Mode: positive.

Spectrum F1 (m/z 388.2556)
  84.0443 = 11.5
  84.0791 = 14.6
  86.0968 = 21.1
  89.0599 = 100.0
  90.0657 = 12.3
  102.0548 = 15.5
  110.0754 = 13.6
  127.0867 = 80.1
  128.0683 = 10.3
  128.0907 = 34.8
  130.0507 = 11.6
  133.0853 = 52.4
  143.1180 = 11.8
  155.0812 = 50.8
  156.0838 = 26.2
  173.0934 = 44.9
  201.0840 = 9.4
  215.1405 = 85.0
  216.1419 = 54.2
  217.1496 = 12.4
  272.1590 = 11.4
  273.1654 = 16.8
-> Composition C16H38NO9+; not identified further. A better scan would help confirm this. Much of the strong signal is not assigned to this ion. RT 168 s.

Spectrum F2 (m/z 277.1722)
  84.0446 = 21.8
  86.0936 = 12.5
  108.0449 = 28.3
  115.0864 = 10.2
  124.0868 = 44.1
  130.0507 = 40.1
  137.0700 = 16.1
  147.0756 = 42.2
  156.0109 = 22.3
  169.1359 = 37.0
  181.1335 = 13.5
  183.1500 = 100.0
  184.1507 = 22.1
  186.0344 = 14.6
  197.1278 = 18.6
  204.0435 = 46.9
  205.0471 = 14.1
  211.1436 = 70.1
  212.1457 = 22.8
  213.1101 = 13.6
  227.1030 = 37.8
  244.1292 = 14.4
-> No annotation. RT 169 s.

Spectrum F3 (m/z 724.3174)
  120.0822 = 9.2
  157.0973 = 7.4 [C7H13N2O2+]
  185.0939 = 38.7 [C11H11N3+•]
  217.0832 = 29.4 [C9H9N6O+]
  235.1087 = 12.3 [C12H15N2O3+]
  244.1291 = 8.0 [C10H18N3O4+]
  253.1187 = 27.9 [C12H17N2O4+]
  256.1283 = 15.1
  288.1194 = 19.9 [C11H18N3O6+]
  314.1492 = 25.3 [C17H20N3O3+]
  332.1593 = 16.0
  340.1470 = 12.1 [C10H22N5O8+]
  385.1732 = 9.5
  419.1916 = 14.0
  437.2033 = 100.0
  438.2072 = 29.0
  439.2114 = 9.5
  454.1903 = 9.0 [C14H28N7O10+]
  508.2444 = 17.4
  601.2587 = 9.9
  619.2751 = 10.5
  724.3151 = 16.0 [precursor]
-> Ion C31H46N7O13+, likely [M+H]+ of C31H45N7O13; structure open. Likely class: Polypeptides. Confidence 0.89. RT 169 s.
Structure candidates for C31H45N7O13 [M+H]+, most likely first: CC(NC(=O)C(CCC(=O)O)NC(=O)C(N)CO)C(=O)N1CCCC1C(=O)NC(CO)C(=O)NC(Cc1ccccc1)C(=O)NC(CO)C(=O)O (in silico) (16%); CC(NC(=O)C(CO)NC(=O)C(N)CCC(=O)O)C(=O)N1CCCC1C(=O)NC(CO)C(=O)NC(Cc1ccccc1)C(=O)NC(CO)C(=O)O (in silico) (4%); none of these (80%)

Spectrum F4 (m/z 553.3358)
  126.0562 = 1.2
  130.0495 = 2.4
  147.0764 = 20.9 [C5H11N2O3+]
  169.1341 = 3.5
  183.1493 = 15.6 [C10H19N2O+]
  184.1523 = 2.1
  197.1281 = 3.2
  211.1443 = 27.1 [C11H19N2O2+]
  212.1481 = 3.5
  227.1028 = 6.5 [C10H15N2O4+]
  244.1291 = 100.0 [C10H18N3O4+]
  245.1324 = 11.5
  292.2022 = 2.0
  310.2131 = 3.4
  343.1973 = 2.8
  407.2622 = 1.6
  440.2531 = 1.2
  553.3350 = 4.8 [precursor]
-> Tentatively CC(C)CC(N)C(=O)N1CCCC1C(=O)NC(C(=O)N1CCCC1C(=O)NC(CCC(N)=O)C(=O)O)C(C)C or a related isomer (C26H44N6O7, [M+H]+). Confidence 0.54. RT 170 s.
Structure candidates for C26H44N6O7 [M+H]+, most likely first: CC(C)CC(N)C(=O)N1CCCC1C(=O)NC(C(=O)N1CCCC1C(=O)NC(CCC(N)=O)C(=O)O)C(C)C (54%); CCC(C)C(N)C(=O)N1CCCC1C(=O)NC(C(=O)N1CCCC1C(=O)NC(CCC(N)=O)C(=O)O)C(C)C (in silico) (7%); none of these (39%)

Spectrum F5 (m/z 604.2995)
  116.0712 = 13.7 [C5H10NO2+]
  136.0757 = 61.7 [C8H10NO+]
  169.1329 = 48.6 [C9H17N2O+]
  197.1276 = 64.3 [C8H15N5O+•]
  198.1306 = 10.6
  201.1229 = 10.5 [C9H17N2O3+]
  227.1021 = 89.0 [C10H15N2O4+]
  228.1070 = 9.8
  229.1187 = 14.5 [C10H17N2O4+]
  233.1286 = 73.4 [C13H17N2O2+]
  245.1152 = 13.2 [C13H15N3O2+•]
  261.1234 = 100.0 [C14H17N2O3+]
  262.1259 = 17.9
  326.1702 = 76.0 [C15H24N3O5+]
  327.1722 = 16.5
  342.1816 = 9.8 [C19H24N3O3+]
  360.1906 = 30.7 [C16H28N2O7+•]
  441.2318 = 16.8
  461.2423 = 11.5
  489.2334 = 44.2 [C24H33N4O7+]
  490.2402 = 13.3
  604.2954 = 23.9 [precursor]
-> [M+H]+ of C29H41N5O9; probably beta-casochemotide-1, CC(C)C(NC(=O)C1CCCN1C(=O)C(N)Cc1ccc(O)cc1)C(=O)NC(CCC(=O)O)C(=O)N1CCCC1C(=O)O or a near isomer. Confidence 0.74. RT 171 s.
Structure candidates for C29H41N5O9 [M+H]+, most likely first: beta-casochemotide-1, CC(C)C(NC(=O)C1CCCN1C(=O)C(N)Cc1ccc(O)cc1)C(=O)NC(CCC(=O)O)C(=O)N1CCCC1C(=O)O (74%); none of these (26%)

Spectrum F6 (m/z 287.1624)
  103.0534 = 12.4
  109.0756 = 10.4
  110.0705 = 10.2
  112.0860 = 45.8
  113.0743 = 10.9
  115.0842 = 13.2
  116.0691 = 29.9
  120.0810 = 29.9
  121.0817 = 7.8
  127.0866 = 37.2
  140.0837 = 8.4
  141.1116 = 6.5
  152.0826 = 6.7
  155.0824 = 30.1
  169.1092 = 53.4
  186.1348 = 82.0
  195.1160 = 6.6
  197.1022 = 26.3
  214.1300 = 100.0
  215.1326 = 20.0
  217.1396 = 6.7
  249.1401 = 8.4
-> Small ions: 127.0866 C6H11N2O+, 120.0810 C8H10N+, 109.0756 C6H9N2+. RT 171 s.

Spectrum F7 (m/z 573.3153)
  112.0881 = 13.6
  120.0801 = 13.9 [C8H10N+]
  155.0822 = 12.1 [C7H11N2O2+]
  169.1069 = 23.1
  183.1484 = 23.9 [C10H19N2O+]
  195.1159 = 9.5
  197.1040 = 19.4 [C8H13N4O2+]
  211.1448 = 12.7 [C11H19N2O2+]
  213.1276 = 7.6 [C15H17O+]
  215.1395 = 9.2 [C10H19N2O3+]
  217.1313 = 32.7
  218.1374 = 8.6
  226.1183 = 15.0 [C10H16N3O3+]
  245.1265 = 14.5 [C10H13N8+]
  330.2044 = 8.1 [C16H24N7O+]
  331.1609 = 19.8 [C13H23N4O6+]
  413.2237 = 13.2
  428.2133 = 14.2 [C16H28N8O6+•]
  429.2161 = 10.1
  459.2356 = 8.8 [C22H31N6O5+]
  556.2841 = 10.5
  573.3131 = 100.0 [precursor]
-> Ion C27H41N8O6+, likely [M+H]+ of C27H40N8O6; structure open. A better scan would help confirm this. Confidence 0.92. RT 172 s.

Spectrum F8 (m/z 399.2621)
  84.0798 = 8.2 [C5H10N+]
  115.0855 = 2.1
  127.0918 = 2.9
  129.1047 = 2.8
  130.0501 = 2.4
  136.0757 = 2.8
  139.0889 = 2.3
  141.0618 = 3.2
  143.1171 = 23.4 [C7H15N2O+]
  183.0713 = 3.4
  183.1478 = 15.5
  188.0661 = 2.2
  226.1188 = 3.4
  226.9770 = 2.3
  229.1543 = 100.0 [C11H21N2O3+]
  230.1592 = 10.6
  240.0953 = 2.2
  244.1609 = 2.5
  257.0442 = 2.1
  290.1282 = 2.1
  324.1162 = 2.3
  395.9651 = 2.8
-> Ion C19H35N4O5+, likely [M+H]+ of C19H34N4O5; structure open. A better scan would help confirm this. Confidence 0.83. RT 173 s.
Structure candidates for C19H34N4O5 [M+H]+, most likely first: CCC(C)C(NC(=O)C1CCCN1C(=O)C(NC(=O)C(C)N)C(C)C)C(=O)O (18%); none of these (82%)

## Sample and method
Acquired on: maXis
Treatment: Glycocholic acid
Time: 3 h
Setting: bioreactor
Title: Bile Acid Bioreactor Samples
